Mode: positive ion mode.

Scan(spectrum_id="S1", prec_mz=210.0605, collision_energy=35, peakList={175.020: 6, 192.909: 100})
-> Likely inorganic or metal-containing ion. A better scan would help confirm this. Estimated probability 0.78. tR 8.0 min.

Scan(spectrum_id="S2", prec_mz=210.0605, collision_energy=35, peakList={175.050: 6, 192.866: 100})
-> Likely inorganic or metal-containing ion. A better scan would help confirm this. Estimated probability 0.78. tR 8.0 min.

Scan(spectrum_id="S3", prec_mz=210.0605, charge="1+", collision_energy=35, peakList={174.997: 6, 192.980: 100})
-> Likely inorganic or metal-containing ion. A better scan would help confirm this. Estimated probability 0.78. tR 8.0 min.

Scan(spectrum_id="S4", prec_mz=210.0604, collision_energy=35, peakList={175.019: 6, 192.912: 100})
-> Likely inorganic or metal-containing ion. A better scan would help confirm this. Estimated probability 0.78. tR 8.1 min.

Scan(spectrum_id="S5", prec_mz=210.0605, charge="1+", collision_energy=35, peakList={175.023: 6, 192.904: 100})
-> Likely inorganic or metal-containing ion. A better scan would help confirm this. Estimated probability 0.78. tR 8.1 min.

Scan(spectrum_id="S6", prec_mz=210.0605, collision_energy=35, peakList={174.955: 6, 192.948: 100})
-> Likely inorganic or metal-containing ion. A better scan would help confirm this. Estimated probability 0.78. tR 8.1 min.

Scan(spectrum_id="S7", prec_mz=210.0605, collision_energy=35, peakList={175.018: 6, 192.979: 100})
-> Likely inorganic or metal-containing ion. A better scan would help confirm this. Estimated probability 0.78. tR 8.2 min.

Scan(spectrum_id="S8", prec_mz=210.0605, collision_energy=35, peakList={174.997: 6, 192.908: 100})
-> Likely inorganic or metal-containing ion. A better scan would help confirm this. Estimated probability 0.78. tR 8.2 min.

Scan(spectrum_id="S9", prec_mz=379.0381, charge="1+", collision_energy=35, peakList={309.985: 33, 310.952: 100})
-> Likely inorganic or metal-containing ion. A better scan would help confirm this. Estimated probability 0.78. tR 9.0 min.

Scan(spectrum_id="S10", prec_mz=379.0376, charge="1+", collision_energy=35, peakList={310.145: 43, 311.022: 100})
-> Likely inorganic or metal-containing ion. A better scan would help confirm this. Estimated probability 0.78. tR 9.1 min.

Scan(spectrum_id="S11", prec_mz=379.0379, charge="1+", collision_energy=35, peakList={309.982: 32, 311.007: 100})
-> Likely inorganic or metal-containing ion. A better scan would help confirm this. Estimated probability 0.78. tR 9.1 min.

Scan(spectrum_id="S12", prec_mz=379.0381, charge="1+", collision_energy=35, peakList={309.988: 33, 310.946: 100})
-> Likely inorganic or metal-containing ion. A better scan would help confirm this. Estimated probability 0.78. tR 9.1 min.

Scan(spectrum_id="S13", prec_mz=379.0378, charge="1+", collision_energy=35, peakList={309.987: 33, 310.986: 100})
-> Likely inorganic or metal-containing ion. A better scan would help confirm this. Estimated probability 0.78. tR 9.1 min.

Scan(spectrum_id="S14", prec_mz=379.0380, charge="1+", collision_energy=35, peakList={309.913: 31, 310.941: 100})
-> Likely inorganic or metal-containing ion. A better scan would help confirm this. Estimated probability 0.78. tR 9.2 min.

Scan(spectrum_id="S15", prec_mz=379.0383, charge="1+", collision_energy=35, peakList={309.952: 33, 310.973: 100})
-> Likely inorganic or metal-containing ion. A better scan would help confirm this. Estimated probability 0.78. tR 9.2 min.

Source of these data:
Species named by the depositors: Brassica oleracea var. capitata
MS platform: LTQ-FT (Thermo Fisher Scientific)
Sample metadata: organism: Brassica oleracea var. capitata; tissue: leaf; cultivar: Hatukoi
Title: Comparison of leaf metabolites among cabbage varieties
